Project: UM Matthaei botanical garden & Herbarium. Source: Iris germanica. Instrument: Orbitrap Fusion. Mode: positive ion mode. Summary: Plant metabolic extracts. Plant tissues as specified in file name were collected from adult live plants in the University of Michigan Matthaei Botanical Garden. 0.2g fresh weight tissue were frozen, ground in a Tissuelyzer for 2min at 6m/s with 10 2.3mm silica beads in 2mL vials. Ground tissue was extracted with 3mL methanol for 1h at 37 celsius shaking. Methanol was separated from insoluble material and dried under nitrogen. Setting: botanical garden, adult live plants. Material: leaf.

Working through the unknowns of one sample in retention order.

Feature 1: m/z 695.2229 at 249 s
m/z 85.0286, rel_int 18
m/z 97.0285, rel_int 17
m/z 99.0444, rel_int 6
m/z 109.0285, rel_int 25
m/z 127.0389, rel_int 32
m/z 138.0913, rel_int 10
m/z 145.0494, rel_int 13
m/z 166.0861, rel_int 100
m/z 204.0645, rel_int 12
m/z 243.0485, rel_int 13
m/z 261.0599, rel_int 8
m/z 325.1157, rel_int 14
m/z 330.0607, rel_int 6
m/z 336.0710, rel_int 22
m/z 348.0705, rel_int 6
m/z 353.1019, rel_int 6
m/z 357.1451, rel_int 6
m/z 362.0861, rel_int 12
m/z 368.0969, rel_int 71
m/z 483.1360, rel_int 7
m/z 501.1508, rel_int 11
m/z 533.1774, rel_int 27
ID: Low-mass fragments fit 99.0444 C5H7O2+, 97.0285 C5H5O2+, 85.0286 C4H5O2+.

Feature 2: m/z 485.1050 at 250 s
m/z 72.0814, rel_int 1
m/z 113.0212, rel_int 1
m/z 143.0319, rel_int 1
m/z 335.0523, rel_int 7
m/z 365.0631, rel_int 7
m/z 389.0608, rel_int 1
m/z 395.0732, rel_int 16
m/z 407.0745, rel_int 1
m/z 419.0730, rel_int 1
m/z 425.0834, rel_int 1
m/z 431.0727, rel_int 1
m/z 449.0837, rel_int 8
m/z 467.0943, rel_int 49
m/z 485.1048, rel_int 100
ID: [M+Na]+ of C22H22O11; probably Isoscoparin, COc1cc(-c2cc(=O)c3c(O)c(C4OC(CO)C(O)C(O)C4O)c(O)cc3o2)ccc1O or a near isomer. Confidence 0.79.
Fragment ions: 485.1048 C22H22NaO11+ precursor | 467.0943 C22H20NaO10+ (loss of H2O) | 395.0732 C19H16NaO8+ (loss of C3H6O3) | 365.0631 C18H14NaO7+ | 335.0523 C17H12NaO6+
Chance of each structure for C22H22O11 [M+Na]+: Isoscoparin, COc1cc(-c2cc(=O)c3c(O)c(C4OC(CO)C(O)C(O)C4O)c(O)cc3o2)ccc1O, p=0.09 | Swertiajaponin, COc1cc2oc(-c3ccc(O)c(O)c3)cc(=O)c2c(O)c1C1OC(CO)C(O)C(O)C1O, p=0.04 | none of these, p=0.87

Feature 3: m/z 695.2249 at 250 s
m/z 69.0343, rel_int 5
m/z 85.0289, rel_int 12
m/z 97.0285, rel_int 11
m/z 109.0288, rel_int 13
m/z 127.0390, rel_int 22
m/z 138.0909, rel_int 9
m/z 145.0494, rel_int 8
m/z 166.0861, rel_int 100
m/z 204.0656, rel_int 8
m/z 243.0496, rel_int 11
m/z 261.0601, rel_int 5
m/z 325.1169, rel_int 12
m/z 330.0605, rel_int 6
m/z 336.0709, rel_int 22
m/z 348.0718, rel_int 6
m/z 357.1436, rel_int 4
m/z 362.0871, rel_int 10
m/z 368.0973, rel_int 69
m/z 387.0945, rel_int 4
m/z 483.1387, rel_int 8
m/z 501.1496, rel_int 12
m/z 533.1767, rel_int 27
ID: Candidate ion formulas, none certain: C26H39N4O18+ (100% of fragment height). Low-mass fragments fit 109.0288 C6H5O2+, 97.0285 C5H5O2+, 85.0289 C4H5O2+.

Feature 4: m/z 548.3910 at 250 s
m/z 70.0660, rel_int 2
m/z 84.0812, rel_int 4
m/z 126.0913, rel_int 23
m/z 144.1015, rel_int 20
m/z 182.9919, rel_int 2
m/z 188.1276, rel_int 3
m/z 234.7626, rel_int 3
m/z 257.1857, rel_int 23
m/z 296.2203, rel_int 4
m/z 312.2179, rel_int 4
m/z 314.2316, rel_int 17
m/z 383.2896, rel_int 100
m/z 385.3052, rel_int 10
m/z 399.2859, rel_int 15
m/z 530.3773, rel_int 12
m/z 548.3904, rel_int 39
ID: Candidate ion formulas, none certain: C27H54N3O8+ (86% of fragment height). The first would be C27H53N3O8 as [M+H]+. Under C27H54N3O8+: fragments: 399.2859 C21H39N2O5+, 385.3052 C21H41N2O4+, 383.2896 C21H39N2O4+, 314.2316 C17H32NO4+, 257.1857 C13H25N2O3+, 144.1015 C7H14NO2+, 126.0913 C7H12NO+.

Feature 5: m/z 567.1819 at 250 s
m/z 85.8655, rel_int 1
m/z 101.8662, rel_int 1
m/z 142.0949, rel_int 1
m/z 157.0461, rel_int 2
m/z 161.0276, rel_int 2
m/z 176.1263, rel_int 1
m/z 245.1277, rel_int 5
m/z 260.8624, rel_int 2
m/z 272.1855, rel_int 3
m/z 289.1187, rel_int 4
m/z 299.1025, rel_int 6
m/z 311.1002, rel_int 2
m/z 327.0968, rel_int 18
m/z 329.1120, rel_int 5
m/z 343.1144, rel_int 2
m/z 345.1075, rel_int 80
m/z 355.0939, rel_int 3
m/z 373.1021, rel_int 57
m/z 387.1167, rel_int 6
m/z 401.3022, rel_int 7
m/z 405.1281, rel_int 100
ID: Candidate ion formulas, none certain: C25H31N2O13+ (85% of fragment height). Under C25H31N2O13+: fragments: 405.1281 C19H21N2O8+, 373.1021 C18H17N2O7+, 345.1075 C17H17N2O6+, 329.1120 C17H17N2O5+, 327.0968 C17H15N2O5+, 299.1025 C16H15N2O4+, 289.1187 C15H17N2O4+, 245.1277 C14H17N2O2+. Mass differences fit C6H10O5 to 405.1281.

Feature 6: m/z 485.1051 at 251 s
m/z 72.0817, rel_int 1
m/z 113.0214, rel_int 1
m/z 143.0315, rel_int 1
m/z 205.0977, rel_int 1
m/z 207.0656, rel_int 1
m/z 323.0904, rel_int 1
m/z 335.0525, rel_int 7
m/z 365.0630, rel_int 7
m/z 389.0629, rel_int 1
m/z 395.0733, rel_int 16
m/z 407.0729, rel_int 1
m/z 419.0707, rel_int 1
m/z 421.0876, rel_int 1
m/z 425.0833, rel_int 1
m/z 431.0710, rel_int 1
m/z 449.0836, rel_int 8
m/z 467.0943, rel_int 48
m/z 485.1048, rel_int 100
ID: [M+Na]+ of C22H22O11; probably Isoscoparin, COc1cc(-c2cc(=O)c3c(O)c(C4OC(CO)C(O)C(O)C4O)c(O)cc3o2)ccc1O or a near isomer. Confidence 0.79.
Fragment ions: 485.1048 C22H22NaO11+ precursor | 467.0943 C22H20NaO10+ (loss of H2O) | 395.0733 C19H16NaO8+ (loss of C3H6O3) | 365.0630 C18H14NaO7+ | 335.0525 C17H12NaO6+
Chance of each structure for C22H22O11 [M+Na]+: Isoscoparin, COc1cc(-c2cc(=O)c3c(O)c(C4OC(CO)C(O)C(O)C4O)c(O)cc3o2)ccc1O, p=0.09 | Swertiajaponin, COc1cc2oc(-c3ccc(O)c(O)c3)cc(=O)c2c(O)c1C1OC(CO)C(O)C(O)C1O, p=0.04 | none of these, p=0.87

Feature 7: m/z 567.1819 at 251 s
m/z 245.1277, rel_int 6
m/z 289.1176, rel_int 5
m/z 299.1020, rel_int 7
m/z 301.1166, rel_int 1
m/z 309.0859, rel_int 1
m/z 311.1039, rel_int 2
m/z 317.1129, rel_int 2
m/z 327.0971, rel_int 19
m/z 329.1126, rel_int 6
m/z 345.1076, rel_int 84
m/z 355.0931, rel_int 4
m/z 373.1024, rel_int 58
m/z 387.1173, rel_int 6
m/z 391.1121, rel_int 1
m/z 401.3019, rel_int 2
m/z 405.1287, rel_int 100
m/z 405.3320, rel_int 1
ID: Candidate ion formulas, none certain: C25H31N2O13+ (95% of fragment height). Under C25H31N2O13+: fragments: 405.1287 C19H21N2O8+, 387.1173 C19H19N2O7+, 373.1024 C18H17N2O7+, 345.1076 C17H17N2O6+, 329.1126 C17H17N2O5+, 327.0971 C17H15N2O5+, 299.1020 C16H15N2O4+, 289.1176 C15H17N2O4+, 245.1277 C14H17N2O2+. Mass differences fit C6H10O5 to 405.1287.

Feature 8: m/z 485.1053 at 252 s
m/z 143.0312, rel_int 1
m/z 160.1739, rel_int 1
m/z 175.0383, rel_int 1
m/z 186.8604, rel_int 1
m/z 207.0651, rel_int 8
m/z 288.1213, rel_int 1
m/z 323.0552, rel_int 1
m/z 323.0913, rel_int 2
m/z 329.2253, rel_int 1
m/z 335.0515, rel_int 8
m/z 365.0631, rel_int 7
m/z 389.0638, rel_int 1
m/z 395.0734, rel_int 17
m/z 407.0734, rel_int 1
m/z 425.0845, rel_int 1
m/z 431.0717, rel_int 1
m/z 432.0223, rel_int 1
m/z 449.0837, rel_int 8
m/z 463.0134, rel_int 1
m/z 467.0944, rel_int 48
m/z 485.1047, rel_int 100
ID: [M+Na]+ of C22H22O11; probably Isoscoparin, COc1cc(-c2cc(=O)c3c(O)c(C4OC(CO)C(O)C(O)C4O)c(O)cc3o2)ccc1O or a near isomer. Confidence 0.78.
Fragment ions: 485.1047 C22H22NaO11+ precursor | 467.0944 C22H20NaO10+ (loss of H2O) | 395.0734 C19H16NaO8+ (loss of C3H6O3) | 365.0631 C18H14NaO7+ | 335.0515 C17H12NaO6+ | 207.0651 C11H11O4+
Chance of each structure for C22H22O11 [M+Na]+: Isoscoparin, COc1cc(-c2cc(=O)c3c(O)c(C4OC(CO)C(O)C(O)C4O)c(O)cc3o2)ccc1O, p=0.09 | Swertiajaponin, COc1cc2oc(-c3ccc(O)c(O)c3)cc(=O)c2c(O)c1C1OC(CO)C(O)C(O)C1O, p=0.04 | none of these, p=0.87

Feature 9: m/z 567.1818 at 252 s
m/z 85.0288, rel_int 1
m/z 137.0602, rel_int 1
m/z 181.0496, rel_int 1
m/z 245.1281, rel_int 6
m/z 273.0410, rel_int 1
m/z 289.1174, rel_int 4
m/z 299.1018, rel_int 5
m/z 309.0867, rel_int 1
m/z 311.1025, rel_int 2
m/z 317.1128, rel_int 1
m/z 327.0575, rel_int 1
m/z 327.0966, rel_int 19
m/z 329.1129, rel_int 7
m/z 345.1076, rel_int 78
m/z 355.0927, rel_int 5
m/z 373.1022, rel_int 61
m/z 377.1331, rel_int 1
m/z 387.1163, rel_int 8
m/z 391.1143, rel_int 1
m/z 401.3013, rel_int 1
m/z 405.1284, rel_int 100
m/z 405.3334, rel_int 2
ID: Candidate ion formulas, none certain: C25H31N2O13+ (96% of fragment height). Mass differences fit C6H10O5 to 405.1284.

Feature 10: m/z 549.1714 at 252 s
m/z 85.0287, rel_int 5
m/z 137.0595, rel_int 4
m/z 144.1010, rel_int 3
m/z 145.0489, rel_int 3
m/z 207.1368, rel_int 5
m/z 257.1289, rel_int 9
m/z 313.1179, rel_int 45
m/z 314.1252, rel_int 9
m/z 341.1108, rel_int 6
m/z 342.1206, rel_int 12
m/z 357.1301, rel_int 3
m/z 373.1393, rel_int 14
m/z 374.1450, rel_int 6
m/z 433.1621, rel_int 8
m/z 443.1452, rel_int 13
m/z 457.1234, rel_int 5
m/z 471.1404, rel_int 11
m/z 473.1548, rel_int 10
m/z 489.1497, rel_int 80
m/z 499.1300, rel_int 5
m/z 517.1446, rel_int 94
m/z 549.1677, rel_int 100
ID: Candidate ion formulas, none certain: C25H29N2O12+ (91% of fragment height). Under C25H29N2O12+: assigned ions: 517.1446 C24H25N2O11+, 489.1497 C23H25N2O10+, 473.1548 C23H25N2O9+, 471.1404 C23H23N2O9+, 457.1234 C22H21N2O9+, 443.1452 C22H23N2O8+, 433.1621 C21H25N2O8+, 373.1393 C19H21N2O6+, 314.1252 C14H20NO7+, 313.1179 C17H17N2O4+, 257.1289 C15H17N2O2+, 85.0287 C4H5O2+. Mass differences fit CH4O to 517.1446, C2H4O2 to 489.1497, C6H8O6 to 373.1393.

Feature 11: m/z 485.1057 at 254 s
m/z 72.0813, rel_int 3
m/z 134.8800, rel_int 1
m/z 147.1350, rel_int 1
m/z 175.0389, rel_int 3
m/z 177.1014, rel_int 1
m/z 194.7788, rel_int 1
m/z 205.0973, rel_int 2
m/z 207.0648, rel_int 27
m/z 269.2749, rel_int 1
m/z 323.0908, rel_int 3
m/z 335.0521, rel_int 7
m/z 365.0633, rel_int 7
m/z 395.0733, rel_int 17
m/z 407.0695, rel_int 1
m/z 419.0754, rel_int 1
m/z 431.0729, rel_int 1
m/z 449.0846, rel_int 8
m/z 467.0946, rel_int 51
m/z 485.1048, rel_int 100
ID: [M+Na]+ of C22H22O11; probably Isoscoparin, COc1cc(-c2cc(=O)c3c(O)c(C4OC(CO)C(O)C(O)C4O)c(O)cc3o2)ccc1O or a near isomer. Confidence 0.75.
Fragment ions: 485.1048 C22H22NaO11+ precursor | 467.0946 C22H20NaO10+ (loss of H2O) | 395.0733 C19H16NaO8+ (loss of C3H6O3) | 365.0633 C18H14NaO7+ | 335.0521 C17H12NaO6+ | 207.0648 C11H11O4+ | 175.0389 C10H7O3+
Chance of each structure for C22H22O11 [M+Na]+: Isoscoparin, COc1cc(-c2cc(=O)c3c(O)c(C4OC(CO)C(O)C(O)C4O)c(O)cc3o2)ccc1O, p=0.09 | Swertiajaponin, COc1cc2oc(-c3ccc(O)c(O)c3)cc(=O)c2c(O)c1C1OC(CO)C(O)C(O)C1O, p=0.04 | none of these, p=0.87

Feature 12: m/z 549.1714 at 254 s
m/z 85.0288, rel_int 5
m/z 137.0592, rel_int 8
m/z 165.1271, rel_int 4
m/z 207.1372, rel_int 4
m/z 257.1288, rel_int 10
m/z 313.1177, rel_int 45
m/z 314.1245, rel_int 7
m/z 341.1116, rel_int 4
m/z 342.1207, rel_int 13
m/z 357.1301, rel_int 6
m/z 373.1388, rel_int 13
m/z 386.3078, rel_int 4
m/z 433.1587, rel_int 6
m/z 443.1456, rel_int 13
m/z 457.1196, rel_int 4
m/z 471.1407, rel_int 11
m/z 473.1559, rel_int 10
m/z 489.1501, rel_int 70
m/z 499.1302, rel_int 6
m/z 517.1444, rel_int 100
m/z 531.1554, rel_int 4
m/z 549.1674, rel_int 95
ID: Candidate ion formulas, none certain: C25H29N2O12+ (94% of fragment height). Mass differences fit CH4O to 517.1444, C2H4O2 to 489.1501, C6H8O6 to 373.1388.

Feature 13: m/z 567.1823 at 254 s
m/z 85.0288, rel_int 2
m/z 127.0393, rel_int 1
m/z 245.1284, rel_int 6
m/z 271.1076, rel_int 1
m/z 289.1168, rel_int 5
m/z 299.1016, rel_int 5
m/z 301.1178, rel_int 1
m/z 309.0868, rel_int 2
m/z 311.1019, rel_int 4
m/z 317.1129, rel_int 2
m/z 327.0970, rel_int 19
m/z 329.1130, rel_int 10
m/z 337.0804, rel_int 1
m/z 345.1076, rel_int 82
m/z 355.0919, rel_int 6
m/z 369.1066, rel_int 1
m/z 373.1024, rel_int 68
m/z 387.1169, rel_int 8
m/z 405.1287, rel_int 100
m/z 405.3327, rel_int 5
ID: Candidate ion formulas, none certain: C25H31N2O13+ (96% of fragment height). Mass differences fit C6H10O5 to 405.1287.

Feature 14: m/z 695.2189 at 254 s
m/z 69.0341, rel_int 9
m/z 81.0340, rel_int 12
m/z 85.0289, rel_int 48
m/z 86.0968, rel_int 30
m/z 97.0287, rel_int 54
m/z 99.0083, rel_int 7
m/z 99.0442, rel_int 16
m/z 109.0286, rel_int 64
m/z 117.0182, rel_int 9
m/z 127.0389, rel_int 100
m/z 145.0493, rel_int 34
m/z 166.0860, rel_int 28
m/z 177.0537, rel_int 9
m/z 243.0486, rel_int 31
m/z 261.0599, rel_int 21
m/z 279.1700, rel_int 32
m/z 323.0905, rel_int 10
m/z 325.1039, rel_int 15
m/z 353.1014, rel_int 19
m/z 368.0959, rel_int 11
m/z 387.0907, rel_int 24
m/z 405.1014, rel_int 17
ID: Low-mass fragments fit 109.0286 C6H5O2+, 99.0442 C5H7O2+, 99.0083 C4H3O3+, 97.0287 C5H5O2+, 86.0968 C5H12N+, 85.0289 C4H5O2+, 81.0340 C5H5O+, 69.0341 C4H5O+.

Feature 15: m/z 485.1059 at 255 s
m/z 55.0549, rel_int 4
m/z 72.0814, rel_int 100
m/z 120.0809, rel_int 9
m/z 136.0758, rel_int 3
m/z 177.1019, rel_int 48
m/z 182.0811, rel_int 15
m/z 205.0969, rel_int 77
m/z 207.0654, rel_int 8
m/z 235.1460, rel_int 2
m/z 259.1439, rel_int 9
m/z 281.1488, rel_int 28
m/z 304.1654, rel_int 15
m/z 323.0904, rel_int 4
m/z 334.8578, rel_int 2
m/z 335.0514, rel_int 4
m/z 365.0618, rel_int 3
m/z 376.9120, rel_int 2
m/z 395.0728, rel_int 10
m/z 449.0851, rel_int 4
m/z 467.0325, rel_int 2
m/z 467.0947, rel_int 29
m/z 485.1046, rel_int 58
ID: Composition C22H22NaO11+; not identified further. This scan alone may not settle the call.

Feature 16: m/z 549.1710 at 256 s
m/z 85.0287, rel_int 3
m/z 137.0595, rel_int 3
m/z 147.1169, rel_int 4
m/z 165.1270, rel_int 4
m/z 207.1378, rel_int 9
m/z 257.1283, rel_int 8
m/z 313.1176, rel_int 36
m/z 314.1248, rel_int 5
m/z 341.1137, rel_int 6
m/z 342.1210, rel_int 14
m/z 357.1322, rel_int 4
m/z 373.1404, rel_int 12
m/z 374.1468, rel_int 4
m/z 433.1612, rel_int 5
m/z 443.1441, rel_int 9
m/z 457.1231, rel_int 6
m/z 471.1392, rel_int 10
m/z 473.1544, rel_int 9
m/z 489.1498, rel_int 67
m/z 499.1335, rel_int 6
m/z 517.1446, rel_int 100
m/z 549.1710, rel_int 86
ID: Candidate ion formulas, none certain: C25H29N2O12+ (100% of fragment height). The first would be C25H28N2O12 as [M+H]+. Under C25H29N2O12+: fragment formulas: 517.1446 C24H25N2O11+, 499.1335 C24H23N2O10+, 489.1498 C23H25N2O10+, 473.1544 C23H25N2O9+, 471.1392 C23H23N2O9+, 457.1231 C22H21N2O9+, 443.1441 C22H23N2O8+, 433.1612 C21H25N2O8+, 373.1404 C19H21N2O6+, 341.1137 C18H17N2O5+, 314.1248 C14H20NO7+, 313.1176 C17H17N2O4+, 257.1283 C15H17N2O2+, 207.1378 C13H19O2+. Mass differences fit CH4O to 517.1446, C2H4O2 to 489.1498, C6H8O6 to 373.1404.

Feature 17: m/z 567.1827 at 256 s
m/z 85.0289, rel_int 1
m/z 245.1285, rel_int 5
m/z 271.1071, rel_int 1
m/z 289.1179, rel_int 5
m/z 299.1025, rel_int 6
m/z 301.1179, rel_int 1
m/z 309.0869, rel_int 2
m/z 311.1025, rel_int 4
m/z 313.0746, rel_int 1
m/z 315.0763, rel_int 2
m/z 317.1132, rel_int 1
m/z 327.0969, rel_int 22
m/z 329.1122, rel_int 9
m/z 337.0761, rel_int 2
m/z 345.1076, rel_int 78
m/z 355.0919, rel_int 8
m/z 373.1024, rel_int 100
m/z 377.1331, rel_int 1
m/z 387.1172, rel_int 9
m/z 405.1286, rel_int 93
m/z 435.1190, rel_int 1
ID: Candidate ion formulas, none certain: C25H31N2O13+ (96% of fragment height). Mass differences fit C6H10O5 to 405.1286.

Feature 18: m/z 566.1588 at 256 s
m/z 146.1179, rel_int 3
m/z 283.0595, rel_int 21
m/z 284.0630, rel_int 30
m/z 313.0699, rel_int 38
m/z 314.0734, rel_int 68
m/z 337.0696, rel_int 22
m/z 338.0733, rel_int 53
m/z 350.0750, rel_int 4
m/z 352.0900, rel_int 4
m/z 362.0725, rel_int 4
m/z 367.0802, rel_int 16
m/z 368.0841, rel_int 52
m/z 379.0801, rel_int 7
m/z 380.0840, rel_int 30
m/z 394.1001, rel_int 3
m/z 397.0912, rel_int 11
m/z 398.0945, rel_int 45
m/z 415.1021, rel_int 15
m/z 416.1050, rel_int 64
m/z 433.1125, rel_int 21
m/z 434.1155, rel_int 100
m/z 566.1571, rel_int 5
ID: Composition C26H29O14+; not identified further. What was isolated is the M+1 isotope of that ion.

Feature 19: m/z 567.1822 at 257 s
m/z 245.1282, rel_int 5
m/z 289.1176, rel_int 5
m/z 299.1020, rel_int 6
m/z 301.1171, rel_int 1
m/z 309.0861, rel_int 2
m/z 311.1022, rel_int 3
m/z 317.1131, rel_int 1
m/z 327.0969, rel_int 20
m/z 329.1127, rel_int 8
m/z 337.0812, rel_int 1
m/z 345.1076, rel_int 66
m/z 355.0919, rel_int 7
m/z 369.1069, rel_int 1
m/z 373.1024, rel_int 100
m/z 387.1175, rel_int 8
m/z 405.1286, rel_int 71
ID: Candidate ion formulas, none certain: C25H31N2O13+ (100% of fragment height). Under C25H31N2O13+: peaks explained: 405.1286 C19H21N2O8+, 387.1175 C19H19N2O7+, 373.1024 C18H17N2O7+, 355.0919 C18H15N2O6+, 345.1076 C17H17N2O6+, 329.1127 C17H17N2O5+, 327.0969 C17H15N2O5+, 299.1020 C16H15N2O4+, 289.1176 C15H17N2O4+, 245.1282 C14H17N2O2+. Mass differences fit C6H10O5 to 405.1286.

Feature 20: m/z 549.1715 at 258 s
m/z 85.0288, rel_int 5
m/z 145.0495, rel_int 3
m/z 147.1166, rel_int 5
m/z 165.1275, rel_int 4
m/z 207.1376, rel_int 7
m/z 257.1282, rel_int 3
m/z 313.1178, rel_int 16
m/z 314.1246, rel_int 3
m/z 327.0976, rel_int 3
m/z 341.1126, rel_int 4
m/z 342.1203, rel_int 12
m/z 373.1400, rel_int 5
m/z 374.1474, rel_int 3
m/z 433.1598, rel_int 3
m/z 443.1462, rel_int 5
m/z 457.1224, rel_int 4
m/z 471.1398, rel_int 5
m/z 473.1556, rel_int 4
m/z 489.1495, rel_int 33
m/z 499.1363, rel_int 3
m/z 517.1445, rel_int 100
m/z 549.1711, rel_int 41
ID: Candidate ion formulas, none certain: C25H29N2O12+ (100% of fragment height). Under C25H29N2O12+: fragments: 517.1445 C24H25N2O11+, 489.1495 C23H25N2O10+, 473.1556 C23H25N2O9+, 471.1398 C23H23N2O9+, 443.1462 C22H23N2O8+, 373.1400 C19H21N2O6+, 342.1203 C15H20NO8+, 341.1126 C18H17N2O5+, 313.1178 C17H17N2O4+, 207.1376 C13H19O2+, 147.1166 C11H15+, 85.0288 C4H5O2+. Mass differences fit CH4O to 517.1445, C2H4O2 to 489.1495.

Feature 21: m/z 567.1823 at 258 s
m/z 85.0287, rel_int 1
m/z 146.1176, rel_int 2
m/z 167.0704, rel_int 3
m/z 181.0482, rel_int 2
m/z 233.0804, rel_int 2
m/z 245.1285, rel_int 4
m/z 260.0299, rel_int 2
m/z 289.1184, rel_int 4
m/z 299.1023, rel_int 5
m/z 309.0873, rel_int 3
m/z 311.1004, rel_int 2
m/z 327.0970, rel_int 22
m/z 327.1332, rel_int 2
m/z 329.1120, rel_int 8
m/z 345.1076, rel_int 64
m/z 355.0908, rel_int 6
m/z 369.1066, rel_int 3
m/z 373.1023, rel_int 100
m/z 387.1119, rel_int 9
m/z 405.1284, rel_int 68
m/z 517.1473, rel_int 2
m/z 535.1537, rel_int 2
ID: Candidate ion formulas, none certain: C25H31N2O13+ (95% of fragment height). Under C25H31N2O13+: main product ions: 405.1284 C19H21N2O8+, 387.1119 C13H23O13+, 373.1023 C18H17N2O7+, 345.1076 C17H17N2O6+, 329.1120 C17H17N2O5+, 327.0970 C17H15N2O5+, 299.1023 C16H15N2O4+. Mass differences fit C6H10O5 to 405.1284.

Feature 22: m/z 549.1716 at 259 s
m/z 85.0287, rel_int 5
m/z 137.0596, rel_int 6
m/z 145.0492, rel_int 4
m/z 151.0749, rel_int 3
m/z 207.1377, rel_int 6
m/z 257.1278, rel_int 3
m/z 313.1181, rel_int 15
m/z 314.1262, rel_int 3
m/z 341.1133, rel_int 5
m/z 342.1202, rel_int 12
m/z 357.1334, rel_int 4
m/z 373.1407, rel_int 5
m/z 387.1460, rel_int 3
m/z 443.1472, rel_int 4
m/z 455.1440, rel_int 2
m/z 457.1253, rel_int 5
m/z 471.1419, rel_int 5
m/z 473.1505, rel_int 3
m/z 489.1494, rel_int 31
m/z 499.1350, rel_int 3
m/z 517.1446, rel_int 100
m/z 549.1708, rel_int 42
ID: Candidate ion formulas, none certain: C25H29N2O12+ (97% of fragment height). Under C25H29N2O12+: assigned ions: 517.1446 C24H25N2O11+, 489.1494 C23H25N2O10+, 471.1419 C23H23N2O9+, 457.1253 C22H21N2O9+, 443.1472 C22H23N2O8+, 373.1407 C19H21N2O6+, 342.1202 C15H20NO8+, 341.1133 C18H17N2O5+, 313.1181 C17H17N2O4+, 207.1377 C13H19O2+, 145.0492 C6H9O4+, 137.0596 C8H9O2+, 85.0287 C4H5O2+. Mass differences fit CH4O to 517.1446, C2H4O2 to 489.1494.
